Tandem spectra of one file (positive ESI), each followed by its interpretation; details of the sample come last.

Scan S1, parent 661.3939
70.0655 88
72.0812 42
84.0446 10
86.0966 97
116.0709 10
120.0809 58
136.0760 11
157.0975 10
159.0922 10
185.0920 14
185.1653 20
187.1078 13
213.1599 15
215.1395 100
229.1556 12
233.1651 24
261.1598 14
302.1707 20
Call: Ion C33H53N6O8+, likely [M+H]+ of C33H52N6O8; structure open. Class: Polypeptides. A better scan would help confirm this. (p = 0.82). Elutes at 2.8 min.
Assigned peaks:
- 302.1707 C13H24N3O5+
- 261.1598 C15H21N2O2+
- 233.1651 C14H21N2O+
- 229.1556 C11H21N2O3+
- 215.1395 C10H19N2O3+
- 213.1599 C11H21N2O2+
- 187.1078 C8H15N2O3+
- 185.1653 C10H21N2O+
- 185.0920 C8H13N2O3+
- 159.0922 C10H11N2+
- 157.0975 C7H13N2O2+
- 136.0760 C8H10NO+
- 116.0709 C5H10NO2+
- 86.0966 C5H12N+
- 84.0446 C4H6NO+
- 72.0812 C4H10N+
- 70.0655 C4H8N+
Structure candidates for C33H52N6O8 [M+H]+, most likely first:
- CC(C)CC(NC(=O)C(N)Cc1ccccc1)C(=O)NC(C(=O)NC(CO)C(=O)N1CCCC1C(=O)NC(C(=O)O)C(C)C)C(C)C (in silico): 0.12
- something else: 0.88

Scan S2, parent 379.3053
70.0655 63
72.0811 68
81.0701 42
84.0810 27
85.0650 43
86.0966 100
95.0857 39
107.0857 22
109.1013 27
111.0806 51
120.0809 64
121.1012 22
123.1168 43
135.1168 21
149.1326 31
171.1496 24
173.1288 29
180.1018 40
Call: Small ions: 171.1496 C9H19N2O+, 149.1326 C11H17+, 135.1168 C10H15+, 123.1168 C9H15+, 121.1012 C9H13+, 109.1013 C8H13+, 107.0857 C8H11+, 95.0857 C7H11+, 86.0966 C5H12N+, 84.0810 C5H10N+, 81.0701 C6H9+, 72.0811 C4H10N+, 70.0655 C4H8N+. Possible markers: 86.0966 (leucine or isoleucine immonium), 84.0810 (lysine or pipecolate immonium), 70.0655 (proline immonium). Formula: undetermined. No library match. Elutes at 2.9 min.

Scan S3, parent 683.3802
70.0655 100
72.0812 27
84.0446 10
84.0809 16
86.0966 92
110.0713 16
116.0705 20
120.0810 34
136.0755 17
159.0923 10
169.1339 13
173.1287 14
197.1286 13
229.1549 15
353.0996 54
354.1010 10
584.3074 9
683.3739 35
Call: Small ions: 116.0705 C5H10NO2+, 86.0966 C5H12N+, 84.0809 C5H10N+, 84.0446 C4H6NO+, 72.0812 C4H10N+, 70.0655 C4H8N+. Possible markers: 86.0966 (leucine or isoleucine immonium), 84.0809 (lysine or pipecolate immonium), 70.0655 (proline immonium). Formula: undetermined. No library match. Elutes at 2.9 min.

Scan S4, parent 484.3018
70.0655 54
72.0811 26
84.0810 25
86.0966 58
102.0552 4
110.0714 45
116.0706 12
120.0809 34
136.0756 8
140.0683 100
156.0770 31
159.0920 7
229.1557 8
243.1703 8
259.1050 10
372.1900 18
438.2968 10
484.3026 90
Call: Precursor loses CH2O2 to 438.2968. Small ions: 159.0920 C10H11N2+, 116.0706 C5H10NO2+, 86.0966 C5H12N+, 84.0810 C5H10N+, 72.0811 C4H10N+, 70.0655 C4H8N+. Possible markers: 86.0966 (leucine or isoleucine immonium), 84.0810 (lysine or pipecolate immonium), 70.0655 (proline immonium). Formula: undetermined. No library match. Elutes at 3.0 min.

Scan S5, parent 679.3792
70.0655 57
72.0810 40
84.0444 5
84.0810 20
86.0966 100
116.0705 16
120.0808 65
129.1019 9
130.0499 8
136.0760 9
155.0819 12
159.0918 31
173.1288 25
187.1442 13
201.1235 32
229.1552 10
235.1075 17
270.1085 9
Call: Small ions: 159.0918 C10H11N2+, 136.0760 C8H10NO+, 130.0499 C5H8NO3+, 116.0705 C5H10NO2+, 86.0966 C5H12N+, 84.0810 C5H10N+, 84.0444 C4H6NO+, 72.0810 C4H10N+, 70.0655 C4H8N+. Possible markers: 159.0918 (tryptophan immonium), 86.0966 (leucine or isoleucine immonium), 84.0810 (lysine or pipecolate immonium). Formula: undetermined. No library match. Elutes at 3.0 min.

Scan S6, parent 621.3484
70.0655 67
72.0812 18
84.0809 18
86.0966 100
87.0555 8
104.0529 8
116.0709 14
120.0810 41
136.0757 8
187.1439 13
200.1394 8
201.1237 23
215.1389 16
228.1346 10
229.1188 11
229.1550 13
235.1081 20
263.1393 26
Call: Small ions: 116.0709 C5H10NO2+, 87.0555 C3H7N2O+, 86.0966 C5H12N+, 84.0809 C5H10N+, 72.0812 C4H10N+, 70.0655 C4H8N+. Possible markers: 86.0966 (leucine or isoleucine immonium), 84.0809 (lysine or pipecolate immonium), 70.0655 (proline immonium). Formula: undetermined. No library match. Elutes at 3.0 min.

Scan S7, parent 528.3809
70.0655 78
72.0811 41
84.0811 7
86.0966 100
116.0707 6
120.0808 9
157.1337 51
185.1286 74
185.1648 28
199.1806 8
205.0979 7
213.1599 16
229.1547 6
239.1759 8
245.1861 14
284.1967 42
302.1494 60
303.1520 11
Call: Small ions: 116.0707 C5H10NO2+, 86.0966 C5H12N+, 84.0811 C5H10N+, 72.0811 C4H10N+, 70.0655 C4H8N+. Possible markers: 86.0966 (leucine or isoleucine immonium), 70.0655 (proline immonium). Formula: undetermined. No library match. Elutes at 3.0 min.

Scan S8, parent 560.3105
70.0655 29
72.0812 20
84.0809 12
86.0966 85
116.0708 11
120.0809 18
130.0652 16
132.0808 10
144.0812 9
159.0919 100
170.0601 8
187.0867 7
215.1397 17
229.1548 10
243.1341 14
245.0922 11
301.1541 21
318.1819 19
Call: Small ions: 159.0919 C10H11N2+, 144.0812 C10H10N+, 132.0808 C9H10N+, 130.0652 C9H8N+, 116.0708 C5H10NO2+, 86.0966 C5H12N+, 84.0809 C5H10N+, 72.0812 C4H10N+, 70.0655 C4H8N+. Possible markers: 159.0919 (tryptophan immonium), 130.0652 (indole methylene), 86.0966 (leucine or isoleucine immonium). Formula: undetermined. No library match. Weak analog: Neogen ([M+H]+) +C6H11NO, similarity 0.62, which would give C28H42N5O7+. Elutes at 3.1 min.

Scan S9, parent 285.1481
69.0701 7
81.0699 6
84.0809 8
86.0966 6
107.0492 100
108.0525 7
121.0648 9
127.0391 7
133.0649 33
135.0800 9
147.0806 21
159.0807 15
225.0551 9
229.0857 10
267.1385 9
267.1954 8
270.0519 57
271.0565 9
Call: [M+H-H2O]+ of C18H22O4; best candidate, uncertain: Enterodiol, OCC(Cc1cccc(O)c1)C(CO)Cc1cccc(O)c1. (p = 0.61). Elutes at 3.2 min.
Assigned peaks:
- 267.1385 C18H19O2+ loss of H2O
- 229.0857 C14H13O3+ loss of C4H8
- 159.0807 C11H11O+
- 147.0806 C10H11O+
- 135.0800 C9H11O+
- 133.0649 C9H9O+
- 127.0391 C6H7O3+
- 121.0648 C8H9O+
- 107.0492 C7H7O+
- 81.0699 C6H9+
- 69.0701 C5H9+
Structure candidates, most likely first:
- Enterodiol, OCC(Cc1cccc(O)c1)C(CO)Cc1cccc(O)c1 as [M+H-H2O]+: 0.61
- Oc1cccc(CC2COCC2Cc2cccc(O)c2)c1 as [M+H]+: 0.21
- something else: 0.18

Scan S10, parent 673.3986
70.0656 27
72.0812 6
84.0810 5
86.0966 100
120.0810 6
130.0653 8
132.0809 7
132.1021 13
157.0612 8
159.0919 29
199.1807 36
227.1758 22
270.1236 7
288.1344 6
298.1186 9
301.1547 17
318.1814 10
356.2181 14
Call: Small ions: 159.0919 C10H11N2+, 132.0809 C9H10N+, 130.0653 C9H8N+, 86.0966 C5H12N+, 84.0810 C5H10N+, 72.0812 C4H10N+, 70.0656 C4H8N+. Possible markers: 159.0919 (tryptophan immonium), 86.0966 (leucine or isoleucine immonium), 70.0656 (proline immonium). Formula: undetermined. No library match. Elutes at 3.2 min.

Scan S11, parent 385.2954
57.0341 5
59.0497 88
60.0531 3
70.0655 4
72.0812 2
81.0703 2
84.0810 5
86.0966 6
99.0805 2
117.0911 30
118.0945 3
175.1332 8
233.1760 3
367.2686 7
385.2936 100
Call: Candidate ion formulas, none certain: C22H41O5+ 0.78. The first would be C22H40O5 as [M+H]+. Assuming C22H41O5+: assigned ions: 175.1332 C9H19O3+, 117.0911 C6H13O2+, 59.0497 C3H7O+, 57.0341 C3H5O+. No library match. Elutes at 3.3 min.

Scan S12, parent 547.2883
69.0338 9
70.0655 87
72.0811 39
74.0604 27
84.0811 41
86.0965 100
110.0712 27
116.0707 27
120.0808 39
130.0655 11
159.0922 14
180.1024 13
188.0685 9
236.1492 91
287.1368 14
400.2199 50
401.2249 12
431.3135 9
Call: Ion C29H40N4NaO5+, likely [M+Na]+ of C29H40N4O5; structure open. This ion alone may not settle the call. (p = 0.88). Elutes at 3.4 min.
Assigned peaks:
- 431.3135 C26H40N4Na+
- 400.2199 C20H31N3NaO4+
- 236.1492 C10H22NO5+
- 188.0685 C9H11NNaO2+
- 180.1024 C10H14NO2+
- 159.0922 C10H11N2+
- 130.0655 C9H8N+
- 116.0707 C5H10NO2+
- 110.0712 C5H8N3+
- 86.0965 C5H12N+
- 84.0811 C5H10N+
- 74.0604 C3H8NO+
- 72.0811 C4H10N+
- 70.0655 C4H8N+
- 69.0338 C4H5O+

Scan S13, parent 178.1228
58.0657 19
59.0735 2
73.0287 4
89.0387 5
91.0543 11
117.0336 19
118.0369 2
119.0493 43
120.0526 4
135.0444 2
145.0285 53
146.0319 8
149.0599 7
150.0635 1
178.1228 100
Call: Ion C11H16NO+, likely [M]+ of C11H16NO; structure open. Elutes at 3.4 min.

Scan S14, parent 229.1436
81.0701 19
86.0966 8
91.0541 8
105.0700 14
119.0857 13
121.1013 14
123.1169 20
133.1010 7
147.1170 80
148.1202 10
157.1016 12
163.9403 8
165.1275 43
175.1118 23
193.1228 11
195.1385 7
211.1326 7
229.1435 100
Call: Precursor loses 2 H2O to 193.1228, 3 H2O to 175.1118, CH2O2 + H2O to 165.1275. Small ions: 123.1169 C9H15+, 121.1013 C9H13+, 86.0966 C5H12N+, 81.0701 C6H9+. Formula: undetermined. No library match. Elutes at 3.5 min.

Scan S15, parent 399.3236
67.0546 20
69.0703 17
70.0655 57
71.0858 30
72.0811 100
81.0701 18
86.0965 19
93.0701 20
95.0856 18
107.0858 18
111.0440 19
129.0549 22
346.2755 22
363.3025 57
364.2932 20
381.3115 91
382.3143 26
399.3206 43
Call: Ion C22H43N2O4+, likely [M+H]+ of C22H42N2O4; structure open. (p = 0.90). Elutes at 3.5 min.
Assigned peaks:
- 399.3206 C22H43N2O4+ (precursor)
- 381.3115 C22H41N2O3+ loss of H2O
- 363.3025 C22H39N2O2+ loss of 2 H2O
- 346.2755 C22H36NO2+ loss of 2 H2O + NH3
- 129.0549 C6H9O3+
- 111.0440 C6H7O2+
- 107.0858 C8H11+
- 95.0856 C7H11+
- 93.0701 C7H9+
- 86.0965 C5H12N+
- 81.0701 C6H9+
- 72.0811 C4H10N+
- 71.0858 C5H11+
- 70.0655 C4H8N+
- 69.0703 C5H9+
- 67.0546 C5H7+

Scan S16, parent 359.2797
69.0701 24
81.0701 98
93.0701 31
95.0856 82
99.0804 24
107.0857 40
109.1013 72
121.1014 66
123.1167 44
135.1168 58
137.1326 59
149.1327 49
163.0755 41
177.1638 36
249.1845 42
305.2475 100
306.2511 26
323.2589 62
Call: Precursor loses 2 H2O to 323.2589, 3 H2O to 305.2475. Small ions: 149.1327 C11H17+, 137.1326 C10H17+, 135.1168 C10H15+, 123.1167 C9H15+, 121.1014 C9H13+, 109.1013 C8H13+, 107.0857 C8H11+, 95.0856 C7H11+, 93.0701 C7H9+, 81.0701 C6H9+, 69.0701 C5H9+. Formula: undetermined. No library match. Elutes at 3.6 min.

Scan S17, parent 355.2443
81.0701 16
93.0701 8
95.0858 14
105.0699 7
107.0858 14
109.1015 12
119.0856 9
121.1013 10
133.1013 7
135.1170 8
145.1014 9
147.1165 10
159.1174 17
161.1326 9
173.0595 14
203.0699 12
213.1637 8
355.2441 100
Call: Small ions: 161.1326 C12H17+, 159.1174 C12H15+, 147.1165 C11H15+, 145.1014 C11H13+, 135.1170 C10H15+, 133.1013 C10H13+, 121.1013 C9H13+, 119.0856 C9H11+, 109.1015 C8H13+, 107.0858 C8H11+, 105.0699 C8H9+, 95.0858 C7H11+, 93.0701 C7H9+, 81.0701 C6H9+. Formula: undetermined. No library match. Elutes at 3.7 min.

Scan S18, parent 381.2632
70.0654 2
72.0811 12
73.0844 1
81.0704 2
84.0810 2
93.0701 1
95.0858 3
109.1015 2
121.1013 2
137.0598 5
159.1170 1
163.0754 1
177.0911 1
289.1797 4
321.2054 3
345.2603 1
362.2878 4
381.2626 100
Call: Small ions: 159.1170 C12H15+, 121.1013 C9H13+, 109.1015 C8H13+, 95.0858 C7H11+, 93.0701 C7H9+, 84.0810 C5H10N+, 81.0704 C6H9+, 72.0811 C4H10N+, 70.0654 C4H8N+. Possible markers: 84.0810 (lysine or pipecolate immonium), 70.0654 (proline immonium). Formula: undetermined. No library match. Elutes at 3.8 min.

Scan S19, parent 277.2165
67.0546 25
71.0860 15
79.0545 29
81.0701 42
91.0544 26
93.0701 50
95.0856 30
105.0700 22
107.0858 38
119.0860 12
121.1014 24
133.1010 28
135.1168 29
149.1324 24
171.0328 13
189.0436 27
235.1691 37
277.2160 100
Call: Precursor loses C3H6 to 235.1691. Small ions: 149.1324 C11H17+, 135.1168 C10H15+, 133.1010 C10H13+, 121.1014 C9H13+, 119.0860 C9H11+, 107.0858 C8H11+, 105.0700 C8H9+, 95.0856 C7H11+, 93.0701 C7H9+, 91.0544 C7H7+, 81.0701 C6H9+, 79.0545 C6H7+, 71.0860 C5H11+, 67.0546 C5H7+. Possible markers: 91.0544 (benzyl or tropylium). Formula: undetermined. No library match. Elutes at 3.8 min.

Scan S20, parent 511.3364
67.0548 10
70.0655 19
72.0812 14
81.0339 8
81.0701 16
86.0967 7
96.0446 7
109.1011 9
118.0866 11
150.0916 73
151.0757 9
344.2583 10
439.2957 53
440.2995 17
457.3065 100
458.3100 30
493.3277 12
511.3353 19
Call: Ion C27H47N2O7+, likely [M+H]+ of C27H46N2O7; structure open. A better scan would help confirm this. (p = 0.72). Elutes at 3.9 min.
Assigned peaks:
- 511.3353 C27H47N2O7+ (precursor)
- 493.3277 C27H45N2O6+ loss of H2O
- 457.3065 C27H41N2O4+ loss of 3 H2O
- 439.2957 C27H39N2O3+ loss of H8O4
- 344.2583 C22H34NO2+
- 151.0757 C9H11O2+
- 150.0916 C9H12NO+
- 118.0866 C5H12NO2+
- 109.1011 C8H13+
- 96.0446 C5H6NO+
- 86.0967 C5H12N+
- 81.0701 C6H9+
- 81.0339 C5H5O+
- 72.0812 C4H10N+
- 70.0655 C4H8N+
- 67.0548 C5H7+

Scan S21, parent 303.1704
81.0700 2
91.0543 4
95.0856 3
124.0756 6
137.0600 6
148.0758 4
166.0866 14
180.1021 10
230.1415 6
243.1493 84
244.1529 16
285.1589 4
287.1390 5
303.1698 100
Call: Tentatively CCC1=C(C)C(=O)NC1=Cc1[nH]c(C)c(CCC(=O)O)c1C or a related isomer (C17H22N2O3, [M+H]+). Class: Tetrapyrroles and derivatives. (p = 0.51). Elutes at 4.0 min.
Assigned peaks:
- 303.1698 C17H23N2O3+ (precursor)
- 287.1390 C16H19N2O3+ loss of CH4
- 285.1589 C17H21N2O2+ loss of H2O
- 243.1493 C15H19N2O+ loss of C2H4O2
- 180.1021 C10H14NO2+
- 166.0866 C9H12NO2+
- 148.0758 C9H10NO+
- 137.0600 C8H9O2+
- 124.0756 C7H10NO+
- 91.0543 C7H7+
Structure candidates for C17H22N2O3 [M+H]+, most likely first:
- CCC1=C(C)C(=O)NC1=Cc1[nH]c(C)c(CCC(=O)O)c1C: 0.29
- CCC1=C(CC)C(=Cc2[nH]cc(CCC(=O)O)c2C)NC1=O: 0.05
- CCC1=C(C)C(=O)NC1=Cc1cc(C)c(CCCC(=O)O)[nH]1: 0.04
- something else: 0.62

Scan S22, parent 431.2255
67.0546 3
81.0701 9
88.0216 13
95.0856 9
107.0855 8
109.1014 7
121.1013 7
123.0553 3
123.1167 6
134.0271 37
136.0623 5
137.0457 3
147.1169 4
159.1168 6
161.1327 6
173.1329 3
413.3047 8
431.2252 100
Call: Small ions: 173.1329 C13H17+, 161.1327 C12H17+, 159.1168 C12H15+, 147.1169 C11H15+, 123.1167 C9H15+, 121.1013 C9H13+, 109.1014 C8H13+, 107.0855 C8H11+, 95.0856 C7H11+, 81.0701 C6H9+, 67.0546 C5H7+. Formula: undetermined. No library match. Elutes at 4.1 min.

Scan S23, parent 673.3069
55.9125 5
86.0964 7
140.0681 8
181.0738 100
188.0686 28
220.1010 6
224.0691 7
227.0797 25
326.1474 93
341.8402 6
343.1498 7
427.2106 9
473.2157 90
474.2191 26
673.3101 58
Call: Ion C37H42N6NaO5+, likely [M+Na]+ of C37H42N6O5; structure open. (p = 0.86). Elutes at 4.1 min.
Assigned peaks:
- 673.3101 C37H42N6NaO5+ (precursor)
- 473.2157 C25H30N4NaO4+
- 227.0797 C11H12N2NaO2+
- 224.0691 C12H11NNaO2+
- 188.0686 C9H11NNaO2+
- 181.0738 C10H10N2Na+
- 140.0681 C5H11NNaO2+
- 86.0964 C5H12N+

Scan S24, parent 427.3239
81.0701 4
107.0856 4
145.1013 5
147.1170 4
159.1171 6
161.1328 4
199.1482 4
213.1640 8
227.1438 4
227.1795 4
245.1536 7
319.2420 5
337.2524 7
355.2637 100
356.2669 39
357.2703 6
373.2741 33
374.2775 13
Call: Likely cholic acid, CC(CCC(=O)O)C1CCC2C3C(O)CC4CC(O)CCC4(C)C3CC(O)C12C or a close isomer (C24H40O5, [M+NH4]+). What was isolated is the M+1 isotope of that ion. (p = 0.72). Elutes at 4.3 min.

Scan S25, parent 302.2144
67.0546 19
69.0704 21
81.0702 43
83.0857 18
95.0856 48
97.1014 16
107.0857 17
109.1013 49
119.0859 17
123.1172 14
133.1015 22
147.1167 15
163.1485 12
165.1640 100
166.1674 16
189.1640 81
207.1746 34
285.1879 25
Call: Ion formula probably C16H32NO2S+. (p = 0.81). Elutes at 4.5 min.
Assigned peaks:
- 285.1879 C16H29O2S+ loss of NH3
- 207.1746 C14H23O+ loss of C2H9NOS
- 189.1640 C14H21+
- 165.1640 C12H21+
- 163.1485 C12H19+
- 147.1167 C11H15+
- 133.1015 C10H13+
- 123.1172 C9H15+
- 119.0859 C9H11+
- 109.1013 C8H13+
- 107.0857 C8H11+
- 97.1014 C7H13+
- 95.0856 C7H11+
- 83.0857 C6H11+
- 81.0702 C6H9+
- 69.0704 C5H9+
- 67.0546 C5H7+

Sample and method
Species: Mus musculus
MS platform: QExactive
Run details: time: 2 weeks; strain: DBA/2J; material: feces
Title: Mouse Paroxetine administration
